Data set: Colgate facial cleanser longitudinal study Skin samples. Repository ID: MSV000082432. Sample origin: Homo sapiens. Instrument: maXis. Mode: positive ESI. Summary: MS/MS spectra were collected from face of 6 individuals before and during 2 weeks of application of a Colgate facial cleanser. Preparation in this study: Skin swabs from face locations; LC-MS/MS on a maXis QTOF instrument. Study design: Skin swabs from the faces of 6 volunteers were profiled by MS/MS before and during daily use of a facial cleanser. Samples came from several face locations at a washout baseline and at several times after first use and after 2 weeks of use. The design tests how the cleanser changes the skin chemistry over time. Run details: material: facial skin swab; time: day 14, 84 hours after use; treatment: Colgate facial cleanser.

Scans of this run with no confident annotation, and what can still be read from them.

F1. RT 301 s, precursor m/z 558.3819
(171.1385 100%) (C10H19O2+) | (172.1394 15%) | (316.2826 8%) (C18H38NO3+) | (541.3588 20%) (C26H53O11+ (loss of NH3)) | (542.3492 5%) (C25H52NO11+ (loss of CH4)) | (558.3865 55%) (C26H56NO11+ precursor)
Annotation: [M+NH4]+ of C26H52O11; best candidate, uncertain: CCCCCCCC(=O)OCCOCCOCCOCCOCCOCCOCCOCCOCCO. This scan alone may not settle the call. Estimated probability 0.70.
Chance of each structure for C26H52O11 [M+NH4]+: 0.70 CCCCCCCC(=O)OCCOCCOCCOCCOCCOCCOCCOCCOCCO; 0.05 CCCCC(CC)C(=O)OCCOCCOCCOCCOCCOCCOCCOCCOCCO; 0.25 something else

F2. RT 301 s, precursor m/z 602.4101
(133.0840 4%) | (171.1374 100%) (C10H19O2+) | (172.1429 10%) | (286.1452 5%) (C17H20NO3+) | (585.3876 18%) (C28H57O12+ (loss of NH3)) | (586.3915 6%) | (602.4091 74%) (C28H60NO12+ precursor)
Annotation: [M+NH4]+ of C28H56O12; best candidate, uncertain: CCCCCCCC(=O)OCCOCCOCCOCCOCCOCCOCCOCCOCCOCCO. Estimated probability 0.55.
Chance of each structure for C28H56O12 [M+NH4]+: 0.55 CCCCCCCC(=O)OCCOCCOCCOCCOCCOCCOCCOCCOCCOCCO; 0.19 CCCCC(CC)C(=O)OCCOCCOCCOCCOCCOCCOCCOCCOCCOCCO; 0.26 something else

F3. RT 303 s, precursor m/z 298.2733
(93.0687 9%) (C7H9+) | (104.9614 13%) | (143.0681 11%) | (240.2331 10%) (C15H30NO+ (loss of C3H6O)) | (248.2341 16%) | (261.2182 10%) | (266.2505 11%) | (280.2630 100%) (C18H34NO+ (loss of H2O)) | (281.2673 18%) | (298.2746 37%) (C18H36NO2+ precursor)
Annotation: Likely formula C18H35NO2 ([M+H]+, ion C18H36NO2+). Estimated probability 0.76.
Chance of each structure for C18H35NO2 [M+H]+: 0.04 3-dehydrosphingosine, CCCCCCCCCCCCCC=CC(=O)C(N)CO; 0.96 something else

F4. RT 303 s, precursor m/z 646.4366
(133.0861 6%) (C6H13O3+) | (171.1369 100%) (C10H19O2+) | (172.1383 9%) | (629.4072 9%) (C30H61O13+ (loss of NH3)) | (646.4324 60%) (C30H64NO13+ precursor)
Annotation: [M+NH4]+ of C30H60O13; best candidate, uncertain: CCCCCCCC(=O)OCCOCCOCCOCCOCCOCCOCCOCCOCCOCCOCCO. Class: Fatty Acyls. Estimated probability 0.69.
Chance of each structure for C30H60O13 [M+NH4]+: 0.69 CCCCCCCC(=O)OCCOCCOCCOCCOCCOCCOCCOCCOCCOCCOCCO; 0.07 CCCCC(CC)C(=O)OCCOCCOCCOCCOCCOCCOCCOCCOCCOCCOCCO; 0.24 something else

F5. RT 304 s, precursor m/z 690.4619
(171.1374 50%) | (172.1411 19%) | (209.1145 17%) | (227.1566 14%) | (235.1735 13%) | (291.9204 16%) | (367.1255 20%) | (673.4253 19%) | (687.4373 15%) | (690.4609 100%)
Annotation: The ion is C32H68NO14+. This scan alone may not settle the call.

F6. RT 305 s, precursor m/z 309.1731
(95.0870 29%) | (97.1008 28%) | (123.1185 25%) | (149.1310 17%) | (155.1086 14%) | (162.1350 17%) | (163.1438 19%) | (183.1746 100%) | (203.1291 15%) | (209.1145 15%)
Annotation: Tentative composition C14H29O5S+. This scan alone may not settle the call.

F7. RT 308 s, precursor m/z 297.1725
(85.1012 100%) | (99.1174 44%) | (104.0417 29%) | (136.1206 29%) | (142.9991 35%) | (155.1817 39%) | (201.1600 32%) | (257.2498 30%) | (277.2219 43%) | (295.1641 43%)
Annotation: By mass alone: 99.1174 C7H15+, 85.1012 C6H13+. Formula: undetermined. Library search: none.

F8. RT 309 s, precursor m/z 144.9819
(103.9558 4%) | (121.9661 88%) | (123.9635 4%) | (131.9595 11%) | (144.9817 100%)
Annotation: Tentative composition C5H2N2NaS+. This scan alone may not settle the call.

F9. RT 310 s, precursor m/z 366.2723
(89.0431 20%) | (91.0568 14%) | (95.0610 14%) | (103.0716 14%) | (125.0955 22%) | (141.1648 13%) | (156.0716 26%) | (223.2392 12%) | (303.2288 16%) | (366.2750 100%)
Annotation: Tentative composition C20H36N3O3+. This scan alone may not settle the call.

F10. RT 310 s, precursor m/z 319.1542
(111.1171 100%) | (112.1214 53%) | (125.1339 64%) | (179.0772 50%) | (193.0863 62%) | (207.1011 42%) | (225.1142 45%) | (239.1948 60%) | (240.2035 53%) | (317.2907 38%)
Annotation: Tentative composition C18H23O5+. Some main peaks are unassigned, so the spectrum may be mixed.

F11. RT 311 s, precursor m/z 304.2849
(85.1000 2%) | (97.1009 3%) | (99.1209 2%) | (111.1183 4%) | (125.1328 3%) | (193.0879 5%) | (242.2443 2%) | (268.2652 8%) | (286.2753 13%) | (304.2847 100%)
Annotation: Tentative composition C17H38NO3+.

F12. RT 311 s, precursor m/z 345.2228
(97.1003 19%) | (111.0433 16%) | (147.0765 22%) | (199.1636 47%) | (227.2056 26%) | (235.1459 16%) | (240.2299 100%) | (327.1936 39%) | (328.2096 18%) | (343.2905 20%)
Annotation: Losses from the precursor: C6H10O4 to 199.1636. By mass alone: 97.1003 C7H13+. Formula: undetermined. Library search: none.

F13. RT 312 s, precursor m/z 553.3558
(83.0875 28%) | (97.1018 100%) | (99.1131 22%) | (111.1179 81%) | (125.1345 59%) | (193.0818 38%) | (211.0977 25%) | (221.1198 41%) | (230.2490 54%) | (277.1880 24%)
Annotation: By mass alone: 111.1179 C8H15+, 97.1018 C7H13+. Formula: undetermined. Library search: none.

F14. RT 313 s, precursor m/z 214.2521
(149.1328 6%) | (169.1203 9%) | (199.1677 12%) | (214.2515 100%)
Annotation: Tentative composition C14H32N+.

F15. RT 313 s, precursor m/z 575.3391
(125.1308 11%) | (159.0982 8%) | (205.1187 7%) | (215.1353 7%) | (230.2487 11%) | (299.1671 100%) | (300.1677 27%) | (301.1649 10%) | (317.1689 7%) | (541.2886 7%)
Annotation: Tentative composition C29H51O11+. This scan alone may not settle the call.

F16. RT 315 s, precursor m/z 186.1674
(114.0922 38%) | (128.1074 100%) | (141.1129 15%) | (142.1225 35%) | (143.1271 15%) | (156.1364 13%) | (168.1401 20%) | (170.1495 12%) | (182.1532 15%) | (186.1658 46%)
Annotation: Formula: undetermined. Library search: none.

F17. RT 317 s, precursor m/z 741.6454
(268.2636 100%) (C17H34NO+) | (269.2649 32%) | (371.3235 43%) (C21H43N2O3+) | (372.3298 18%) | (415.2089 5%) | (739.4282 6%) | (741.6518 23%) (C42H85N4O6+ precursor)
Annotation: Tentative composition C42H85N4O6+. Estimated probability 0.81.
Chance of each structure for C21H42N2O3 [2M+H]+: 0.30 Myristamidopropyl betaine, CCCCCCCCCCCCCC(=O)NCCC[N+](C)(C)CC(=O)[O-]; 0.70 something else

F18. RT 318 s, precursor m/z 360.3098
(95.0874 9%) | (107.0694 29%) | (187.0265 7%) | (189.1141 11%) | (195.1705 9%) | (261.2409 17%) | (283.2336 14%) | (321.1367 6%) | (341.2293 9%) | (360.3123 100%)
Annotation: Tentative composition C20H42NO4+. This scan alone may not settle the call.

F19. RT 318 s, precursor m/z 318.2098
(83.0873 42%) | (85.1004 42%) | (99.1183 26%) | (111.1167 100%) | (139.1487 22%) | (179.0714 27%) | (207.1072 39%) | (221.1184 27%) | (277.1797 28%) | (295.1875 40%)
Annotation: Tentative composition C16H32NO3S+. Some main peaks are unassigned, so the spectrum may be mixed.

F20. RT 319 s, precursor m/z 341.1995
(89.0595 6%) (C4H9O2+) | (107.0701 100%) (C4H11O3+) | (187.0259 16%) (C4H11O6S+) | (240.2327 5%) | (261.2415 18%) (C15H33O3+ (loss of SO3))
Annotation: Tentatively 2-(2-undecoxyethoxy)ethyl hydrogen sulfate, CCCCCCCCCCCOCCOCCOS(=O)(=O)O or a related isomer (C15H32O6S, [M+H]+). Class: Organic sulfuric acids and derivatives. Estimated probability 0.59.
Chance of each structure for C15H32O6S [M+H]+: 0.59 2-(2-undecoxyethoxy)ethyl hydrogen sulfate, CCCCCCCCCCCOCCOCCOS(=O)(=O)O; 0.41 something else

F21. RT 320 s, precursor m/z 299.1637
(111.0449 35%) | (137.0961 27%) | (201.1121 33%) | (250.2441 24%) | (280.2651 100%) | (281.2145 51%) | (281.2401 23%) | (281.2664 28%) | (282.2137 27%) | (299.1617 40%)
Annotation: Tentative composition C19H23O3+. This scan alone may not settle the call. Some main peaks are unassigned, so the spectrum may be mixed.

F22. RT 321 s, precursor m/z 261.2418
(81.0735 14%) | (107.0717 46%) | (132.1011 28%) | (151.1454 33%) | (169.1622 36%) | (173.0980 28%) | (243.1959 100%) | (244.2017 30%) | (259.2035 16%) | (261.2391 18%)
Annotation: The ion is C15H33O3+. This scan alone may not settle the call. Some main peaks are unassigned, so the spectrum may be mixed.

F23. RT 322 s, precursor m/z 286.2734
(238.2503 8%) | (250.2542 5%) (C17H32N+ (loss of 2 H2O)) | (268.2631 100%) (C17H34NO+ (loss of H2O)) | (269.2672 20%) | (286.2747 11%) (C17H36NO2+ precursor)
Annotation: The ion is C17H36NO2+. This scan alone may not settle the call. Estimated probability 0.93.

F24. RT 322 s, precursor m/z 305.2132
(83.0874 40%) | (85.1035 57%) | (97.1004 99%) (C7H13+) | (98.1051 37%) | (111.1167 100%) (C8H15+) | (127.1478 34%) (C9H19+) | (139.1488 52%) (C10H19+) | (193.0885 40%) (C8H17O3S+) | (207.1058 48%) (C9H19O3S+ (loss of C7H14)) | (221.1164 31%)
Annotation: Tentative composition C16H33O3S+. This scan alone may not settle the call. Estimated probability 0.77.

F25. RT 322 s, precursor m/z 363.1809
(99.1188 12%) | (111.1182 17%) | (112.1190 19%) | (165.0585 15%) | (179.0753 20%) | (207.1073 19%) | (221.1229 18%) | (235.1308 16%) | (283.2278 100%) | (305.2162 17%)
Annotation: Tentative composition C15H32NaO6S+. This scan alone may not settle the call. Some main peaks are unassigned, so the spectrum may be mixed.

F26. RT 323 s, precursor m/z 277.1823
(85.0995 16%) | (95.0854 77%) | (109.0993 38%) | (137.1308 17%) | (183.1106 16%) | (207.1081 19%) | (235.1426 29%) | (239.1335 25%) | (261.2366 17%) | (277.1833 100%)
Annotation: Tentative composition C14H29O3S+. This scan alone may not settle the call. Some main peaks are unassigned, so the spectrum may be mixed.

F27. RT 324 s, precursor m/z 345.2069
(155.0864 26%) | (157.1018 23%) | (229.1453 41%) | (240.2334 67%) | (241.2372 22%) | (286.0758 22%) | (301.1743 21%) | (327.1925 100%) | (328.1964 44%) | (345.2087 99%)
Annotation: Tentative composition C21H29O4+. Some main peaks are unassigned, so the spectrum may be mixed.

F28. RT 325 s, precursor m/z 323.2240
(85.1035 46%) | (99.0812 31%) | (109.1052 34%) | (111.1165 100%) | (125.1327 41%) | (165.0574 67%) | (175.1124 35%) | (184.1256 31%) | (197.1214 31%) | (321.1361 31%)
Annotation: By mass alone: 125.1327 C9H17+, 111.1165 C8H15+, 99.0812 C6H11O+. Formula: undetermined. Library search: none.

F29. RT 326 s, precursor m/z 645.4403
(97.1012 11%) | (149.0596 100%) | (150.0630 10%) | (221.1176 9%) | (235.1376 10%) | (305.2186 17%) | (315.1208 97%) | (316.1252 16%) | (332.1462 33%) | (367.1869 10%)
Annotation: Tentative composition C32H69O8S2+. This scan alone may not settle the call.

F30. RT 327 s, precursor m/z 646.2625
(105.0308 6%) | (149.0600 100%) (C9H9O2+) | (150.0629 8%) | (315.1223 95%) (C18H19O5+) | (316.1243 19%) | (317.1308 4%) (C25H17+) | (332.1486 23%) (C18H22NO5+) | (337.1039 17%)
Annotation: [2M+NH4]+ of C18H18O5; best candidate, uncertain: Diethylene glycol dibenzoate, O=C(OCCOCCOC(=O)c1ccccc1)c1ccccc1. This ion alone may not settle the call. Estimated probability 0.65.
